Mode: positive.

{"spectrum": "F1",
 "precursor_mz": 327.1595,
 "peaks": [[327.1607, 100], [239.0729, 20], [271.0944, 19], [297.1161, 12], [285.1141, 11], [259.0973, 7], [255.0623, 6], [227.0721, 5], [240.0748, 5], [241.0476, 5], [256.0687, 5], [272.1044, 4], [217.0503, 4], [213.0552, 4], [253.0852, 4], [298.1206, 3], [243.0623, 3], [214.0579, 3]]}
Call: The ion is C20H23O4+. This scan alone may not settle the call. Eluted at 450 s.

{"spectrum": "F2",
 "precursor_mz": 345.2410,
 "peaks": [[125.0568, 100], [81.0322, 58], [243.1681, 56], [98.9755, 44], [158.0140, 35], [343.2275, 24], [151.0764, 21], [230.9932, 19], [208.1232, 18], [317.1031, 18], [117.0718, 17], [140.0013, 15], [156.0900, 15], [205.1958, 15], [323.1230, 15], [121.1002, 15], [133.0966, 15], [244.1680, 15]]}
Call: Best ion formula, uncertain: C20H34NaO3+. This scan alone may not settle the call. Eluted at 451 s.

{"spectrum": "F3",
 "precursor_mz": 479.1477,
 "peaks": [[251.0682, 100, "C14H12NaO3+"], [252.0738, 21], [269.0804, 19, "C16H13O4+"], [335.2533, 6], [266.0715, 5], [443.3777, 4], [371.0965, 4], [234.9294, 4], [477.2994, 4], [229.0947, 4], [369.1175, 4], [170.0659, 4], [184.0730, 4], [323.1555, 4], [430.3185, 4], [476.1709, 4], [97.1088, 3], [343.2715, 3]]}
Call: The ion is C28H24NaO6+. This scan alone may not settle the call. Confidence 0.93. Eluted at 451 s.

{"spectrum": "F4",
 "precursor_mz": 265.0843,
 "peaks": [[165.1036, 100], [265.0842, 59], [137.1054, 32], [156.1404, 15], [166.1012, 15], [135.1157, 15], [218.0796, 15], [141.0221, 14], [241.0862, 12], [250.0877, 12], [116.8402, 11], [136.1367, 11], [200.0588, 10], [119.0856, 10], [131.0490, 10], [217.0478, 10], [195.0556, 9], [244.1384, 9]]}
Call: Best ion formula, uncertain: C15H14NaO3+. This ion alone may not settle the call. Much of the strong signal is not assigned to this ion. Eluted at 452 s.

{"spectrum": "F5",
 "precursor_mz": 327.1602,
 "peaks": [[327.1598, 100, "C20H23O4+ (precursor)"], [271.0958, 31, "C16H15O4+ loss of C4H8"], [239.0696, 31, "C15H11O3+ loss of C5H12O"], [285.1137, 15], [259.1010, 10], [297.1147, 10], [183.0811, 10, "C13H11O+ loss of C7H12O3"], [241.0497, 9, "C14H9O4+ loss of C6H14"], [255.0650, 6, "C15H11O4+ loss of C5H12"], [253.0890, 6], [240.0735, 6], [272.1003, 5], [211.0746, 5, "C14H11O2+ loss of C6H12O2"], [203.0346, 5, "C11H7O4+ loss of C9H16"], [155.0818, 4], [169.1002, 4, "C13H13+ loss of C7H10O4"], [256.0722, 4, "C15H12O4+•"], [223.0801, 3]]}
Call: C20H23O4+; most likely C20H22O4 as [M+H]+. No structure assigned. This scan alone may not settle the call. Confidence 0.81. Eluted at 453 s.
Candidates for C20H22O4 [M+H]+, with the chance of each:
Dentatin, C=CC(C)(C)c1c2c(c(OC)c3ccc(=O)oc13)C=CC(C)(C)O2 (0.08)
C=CC(C)(C)c1c(OC)c2c(c3ccc(=O)oc13)OC(C)(C)C=C2 (0.04)
something else (0.88)

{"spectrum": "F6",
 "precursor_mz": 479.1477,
 "peaks": [[251.0684, 100, "C14H12NaO3+"], [269.0798, 21, "C16H13O4+"], [252.0713, 11], [476.2281, 7], [421.1645, 5], [362.1102, 4], [371.1019, 4], [293.1230, 4], [477.2217, 4], [148.9994, 3], [209.0648, 3], [285.0454, 3], [342.1165, 3], [449.0959, 3], [219.0882, 3], [164.9620, 3], [270.0815, 3], [214.9897, 2]]}
Call: The ion is C28H24NaO6+. This scan alone may not settle the call. Confidence 0.93. Eluted at 453 s.

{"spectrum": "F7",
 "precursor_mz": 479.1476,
 "peaks": [[251.0686, 100, "C14H12NaO3+"], [269.0782, 22, "C14H14NaO4+"], [252.0727, 13], [476.2230, 11], [270.0844, 8], [229.0903, 7], [303.0512, 7], [313.2696, 6], [335.2579, 6], [148.9994, 5], [477.3072, 5], [266.0729, 5], [465.2403, 5], [343.1068, 5], [257.0577, 5, "C16H10NaO2+"], [260.1278, 5], [365.1092, 5], [477.2272, 4]]}
Call: The ion is C28H24NaO6+. This scan alone may not settle the call. Confidence 0.93. Eluted at 454 s.

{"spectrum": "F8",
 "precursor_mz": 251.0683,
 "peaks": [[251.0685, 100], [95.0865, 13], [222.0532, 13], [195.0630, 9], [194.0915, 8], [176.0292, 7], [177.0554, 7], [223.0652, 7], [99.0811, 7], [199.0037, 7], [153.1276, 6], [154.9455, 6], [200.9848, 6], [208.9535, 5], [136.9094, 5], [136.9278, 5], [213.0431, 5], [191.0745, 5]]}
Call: Best ion formula, uncertain: C14H12NaO3+. Eluted at 455 s.

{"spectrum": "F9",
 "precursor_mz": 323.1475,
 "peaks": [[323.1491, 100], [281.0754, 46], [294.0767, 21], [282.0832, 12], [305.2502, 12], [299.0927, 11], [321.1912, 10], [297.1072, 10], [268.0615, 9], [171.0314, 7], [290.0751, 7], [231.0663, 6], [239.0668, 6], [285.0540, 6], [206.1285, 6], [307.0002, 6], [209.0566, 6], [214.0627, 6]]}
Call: No confident match or formula. Eluted at 455 s.

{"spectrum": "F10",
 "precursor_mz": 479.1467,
 "peaks": [[251.0681, 100, "C14H12NaO3+"], [269.0789, 23, "C14H14NaO4+"], [252.0718, 12], [476.3264, 11], [371.1006, 11], [270.0811, 6], [477.2289, 5], [314.2780, 5], [123.1164, 5, "C9H15+"], [275.0774, 4], [147.0444, 4, "C9H7O2+"], [335.2512, 4], [230.0891, 4], [476.2234, 4], [372.0873, 3], [459.3119, 3], [229.0897, 3], [150.1336, 3]]}
Call: Best ion formula, uncertain: C28H24NaO6+. This scan alone may not settle the call. Confidence 0.90. Eluted at 455 s.

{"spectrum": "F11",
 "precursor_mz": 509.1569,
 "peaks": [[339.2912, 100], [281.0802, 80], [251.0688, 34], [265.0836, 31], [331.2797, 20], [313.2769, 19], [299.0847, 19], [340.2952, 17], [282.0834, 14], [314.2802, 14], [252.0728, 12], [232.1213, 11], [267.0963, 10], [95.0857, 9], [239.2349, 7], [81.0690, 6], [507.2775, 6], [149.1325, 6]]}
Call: By mass alone: 149.1325 C11H17+, 95.0857 C7H11+. Eluted at 455 s.

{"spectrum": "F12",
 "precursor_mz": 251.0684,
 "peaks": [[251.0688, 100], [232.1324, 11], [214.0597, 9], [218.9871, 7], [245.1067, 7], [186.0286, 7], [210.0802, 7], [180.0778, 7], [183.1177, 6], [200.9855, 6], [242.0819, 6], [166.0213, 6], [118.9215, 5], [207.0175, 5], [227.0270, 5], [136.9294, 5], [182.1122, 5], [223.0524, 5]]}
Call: The ion is C14H12NaO3+. This ion alone may not settle the call. Eluted at 457 s.

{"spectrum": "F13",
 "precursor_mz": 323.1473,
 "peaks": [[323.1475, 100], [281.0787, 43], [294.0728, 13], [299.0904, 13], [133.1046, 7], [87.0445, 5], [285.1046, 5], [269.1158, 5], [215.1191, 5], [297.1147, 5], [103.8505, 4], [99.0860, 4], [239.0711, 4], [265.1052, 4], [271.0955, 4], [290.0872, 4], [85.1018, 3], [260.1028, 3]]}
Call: Best ion formula, uncertain: C15H24NaO6+. This spectrum alone may not be enough to confirm it. Eluted at 457 s.

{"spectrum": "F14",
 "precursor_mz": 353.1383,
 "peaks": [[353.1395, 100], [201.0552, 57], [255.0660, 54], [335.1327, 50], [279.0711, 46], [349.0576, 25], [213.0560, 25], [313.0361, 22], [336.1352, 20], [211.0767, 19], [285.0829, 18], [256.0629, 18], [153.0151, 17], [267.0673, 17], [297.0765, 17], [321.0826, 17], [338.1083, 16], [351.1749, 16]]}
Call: Best ion formula, uncertain: C21H21O5+. May be an in-source fragment. Eluted at 458 s.

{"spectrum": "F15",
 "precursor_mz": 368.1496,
 "peaks": [[368.1502, 100, "C21H22NO5+ (precursor)"], [338.1029, 23, "C19H16NO5+ loss of C2H6"], [339.1054, 4], [298.0692, 4], [334.1087, 4, "C20H16NO4+ loss of CH6O"], [312.0862, 4, "C17H14NO5+ loss of C4H8"], [256.0587, 4], [280.0612, 3, "C16H10NO4+ loss of C5H12O"], [323.0773, 3], [283.0497, 3], [335.1152, 3, "C20H17NO4+•"], [320.0891, 3], [310.0705, 3, "C17H12NO5+ loss of C4H10"], [353.1258, 2, "C20H19NO5+•"], [294.0740, 2], [352.1159, 2], [336.1207, 2], [308.0564, 2]]}
Call: C21H22NO5+; most likely C21H21NO5 as [M+H]+. No structure assigned. This scan alone may not settle the call. Confidence 0.77. Eluted at 458 s.

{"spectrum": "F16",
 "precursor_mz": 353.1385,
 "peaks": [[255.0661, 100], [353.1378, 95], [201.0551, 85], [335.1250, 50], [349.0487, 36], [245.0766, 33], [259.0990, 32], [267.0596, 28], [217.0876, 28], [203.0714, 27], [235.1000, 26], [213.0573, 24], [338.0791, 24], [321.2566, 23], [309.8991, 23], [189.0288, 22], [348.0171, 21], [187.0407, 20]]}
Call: Best ion formula, uncertain: C21H21O5+. May be an in-source fragment. Eluted at 459 s.

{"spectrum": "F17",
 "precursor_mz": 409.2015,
 "peaks": [[353.1387, 100, "C21H21O5+ loss of C4H8"], [409.2018, 79, "C25H29O5+ (precursor)"], [335.1281, 28, "C21H19O4+ loss of C4H10O"], [153.0183, 28, "C7H5O4+"], [354.1430, 19], [267.0650, 11, "C16H11O4+ loss of C9H18O"], [201.1268, 10, "C14H17O+"], [279.0656, 9, "C17H11O4+ loss of C8H18O"], [341.1380, 8, "C20H21O5+ loss of C5H8"], [336.1349, 6], [297.0764, 6, "C17H13O5+ loss of C8H16"], [255.0668, 6], [285.0761, 6, "C16H13O5+ loss of C9H16"], [179.0335, 5, "C9H7O4+"], [229.0871, 4], [227.1066, 4], [201.0539, 4], [227.0696, 4]]}
Call: [M+H]+ of C25H28O5; a weak lead is Abyssinone V, CC(C)=CCc1cc(C2CC(=O)c3c(O)cc(O)cc3O2)cc(CC=C(C)C)c1O or something close to it. Class: Flavonoids. Confidence 0.51. Eluted at 460 s.
Candidates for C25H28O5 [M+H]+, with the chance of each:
Abyssinone V, CC(C)=CCc1cc(C2CC(=O)c3c(O)cc(O)cc3O2)cc(CC=C(C)C)c1O (0.36)
CC(C)=CCc1cc(C2CC(=O)c3c(O)cc(O)cc3O2)cc2c1OC(C)(C)CC2 (0.05)
something else (0.59)

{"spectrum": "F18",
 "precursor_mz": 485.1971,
 "peaks": [[189.0546, 100, "C11H9O3+"], [485.1967, 41, "C30H29O6+ (precursor)"], [203.0705, 29, "C12H11O3+"], [283.1344, 28], [131.0489, 26, "C9H7O+"], [377.1019, 20, "C22H17O6+ loss of C8H12"], [190.0576, 14], [242.1180, 10], [255.1030, 9], [259.0979, 9], [269.1189, 8], [284.1380, 7], [229.0869, 6], [159.0444, 6, "C10H7O2+"], [363.0869, 5, "C21H15O6+ loss of C9H14"], [391.1179, 5, "C23H19O6+ loss of C7H10"], [309.1573, 5], [201.0556, 5]]}
Call: C30H29O6+; most likely C30H28O6 as [M+H]+. No structure assigned. Confidence 0.73. Eluted at 461 s.
Candidates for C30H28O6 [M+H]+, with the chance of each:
Thamnosin, COc1cc2oc(=O)ccc2cc1C=CC1(C)CCC(C)=CC1c1cc2ccc(=O)oc2cc1OC (0.07)
C=C(C)C1C(c2c(OC)ccc3ccc(=O)oc23)C=C(C)CC1c1c(OC)ccc2ccc(=O)oc12 (0.04)
COc1ccc2ccc(=O)oc2c1C=CC1(C)CCC(C)=CC1c1c(OC)ccc2ccc(=O)oc12 (0.04)
something else (0.85)

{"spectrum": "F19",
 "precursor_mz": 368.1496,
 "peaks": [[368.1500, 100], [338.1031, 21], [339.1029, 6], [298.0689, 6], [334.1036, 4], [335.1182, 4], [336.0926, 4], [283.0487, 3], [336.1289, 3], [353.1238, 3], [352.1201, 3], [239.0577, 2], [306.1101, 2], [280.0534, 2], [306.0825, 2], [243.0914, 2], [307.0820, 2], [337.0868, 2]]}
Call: C21H22NO5+; most likely C21H21NO5 as [M+H]+. No structure assigned. Eluted at 461 s.

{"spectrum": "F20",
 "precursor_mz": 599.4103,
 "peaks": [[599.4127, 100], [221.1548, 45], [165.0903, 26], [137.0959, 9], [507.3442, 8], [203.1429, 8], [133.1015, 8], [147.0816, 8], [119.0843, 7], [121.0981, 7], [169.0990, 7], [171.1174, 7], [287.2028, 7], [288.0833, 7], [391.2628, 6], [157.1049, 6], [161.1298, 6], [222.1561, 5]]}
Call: Best ion formula, uncertain: C40H55O4+. This scan alone may not settle the call. Eluted at 461 s.

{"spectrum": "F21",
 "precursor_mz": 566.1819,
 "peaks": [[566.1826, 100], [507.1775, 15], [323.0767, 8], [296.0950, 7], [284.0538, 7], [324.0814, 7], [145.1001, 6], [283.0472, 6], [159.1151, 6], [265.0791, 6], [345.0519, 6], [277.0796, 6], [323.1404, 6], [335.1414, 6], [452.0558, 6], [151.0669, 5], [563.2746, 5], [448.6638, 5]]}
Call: No confident match or formula. Eluted at 467 s.

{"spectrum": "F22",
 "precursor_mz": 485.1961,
 "peaks": [[189.0542, 100, "C11H9O3+"], [485.1965, 95, "C30H29O6+ (precursor)"], [283.1335, 31, "C18H19O3+"], [203.0700, 28, "C12H11O3+"], [131.0496, 24, "C9H7O+"], [245.0802, 20, "C14H13O4+"], [255.1001, 19], [259.0946, 14], [269.1161, 12, "C17H17O3+"], [377.1027, 11, "C22H17O6+ loss of C8H12"], [190.0593, 11], [229.0871, 10], [284.1356, 7], [204.0740, 7], [243.1028, 6], [483.3111, 6], [175.0364, 6], [187.0378, 6]]}
Call: C30H29O6+; most likely C30H28O6 as [M+H]+. No structure assigned. Class: Coumarins and derivatives. Confidence 0.72. Eluted at 468 s.
Candidates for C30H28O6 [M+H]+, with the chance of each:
Thamnosin, COc1cc2oc(=O)ccc2cc1C=CC1(C)CCC(C)=CC1c1cc2ccc(=O)oc2cc1OC (0.07)
C=C(C)C1C(c2c(OC)ccc3ccc(=O)oc23)C=C(C)CC1c1c(OC)ccc2ccc(=O)oc12 (0.04)
COc1ccc2ccc(=O)oc2c1C=CC1(C)CCC(C)=CC1c1c(OC)ccc2ccc(=O)oc12 (0.04)
something else (0.85)

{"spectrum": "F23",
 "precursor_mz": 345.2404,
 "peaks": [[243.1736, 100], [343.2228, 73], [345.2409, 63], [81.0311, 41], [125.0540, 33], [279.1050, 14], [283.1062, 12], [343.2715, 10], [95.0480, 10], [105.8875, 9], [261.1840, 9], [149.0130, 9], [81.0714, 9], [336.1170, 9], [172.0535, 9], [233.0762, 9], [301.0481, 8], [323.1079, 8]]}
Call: Best ion formula, uncertain: C20H34NaO3+. Eluted at 468 s.

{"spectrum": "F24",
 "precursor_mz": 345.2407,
 "peaks": [[243.1733, 100, "C17H23O+ loss of C3H11NaO2"], [125.0573, 87, "C5H10NaO2+"], [81.0312, 78, "C3H6NaO+"], [345.2404, 42, "C20H34NaO3+ (precursor)"], [244.1749, 15], [95.0851, 13, "C7H11+"], [163.1471, 13, "C12H19+ loss of C8H15NaO3"], [261.1852, 11, "C17H25O2+ loss of C3H9NaO"], [203.1782, 11], [133.1011, 8, "C10H13+"], [199.0757, 8], [147.1154, 8], [323.1190, 8], [126.0577, 7], [279.0934, 6], [329.1397, 6], [184.1073, 5], [109.1007, 5, "C8H13+"]]}
Call: C20H34NaO3+; most likely C20H34O3 as [M+Na]+. No structure assigned. Confidence 0.82. Eluted at 469 s.
Candidates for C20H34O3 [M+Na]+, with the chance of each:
CC(C)CC(=O)OC1CC2(C)OC(C)(C)C1CC1C(C)CCC12 (0.11)
CC1=CCC2(C)CCC(O)(C(C)C)C2C(OC(=O)CC(C)C)C1 (0.05)
CCC(C)C(=O)OC(C)(C)C12CC3CC(C1)C(C(C)(C)O)(C3)C2 (0.04)
something else (0.80)

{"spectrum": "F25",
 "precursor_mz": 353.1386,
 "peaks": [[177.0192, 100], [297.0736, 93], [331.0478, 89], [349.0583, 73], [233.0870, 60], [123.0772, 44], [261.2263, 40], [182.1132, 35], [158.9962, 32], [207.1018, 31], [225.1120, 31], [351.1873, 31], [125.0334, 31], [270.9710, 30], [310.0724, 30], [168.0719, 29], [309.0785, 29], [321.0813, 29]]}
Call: Best ion formula, uncertain: C21H21O5+. Much of the strong signal is not assigned to this ion. Eluted at 469 s.

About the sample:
Organism or sample type: Citrus sinensis
Acquired on: maXis 4G
Study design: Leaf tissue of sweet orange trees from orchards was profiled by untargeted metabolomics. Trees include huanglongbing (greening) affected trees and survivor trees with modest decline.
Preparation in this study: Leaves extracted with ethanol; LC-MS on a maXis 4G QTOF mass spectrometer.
Method: maXis 4G LC-MS
Extract: ethanol
Material: leaf
Dataset: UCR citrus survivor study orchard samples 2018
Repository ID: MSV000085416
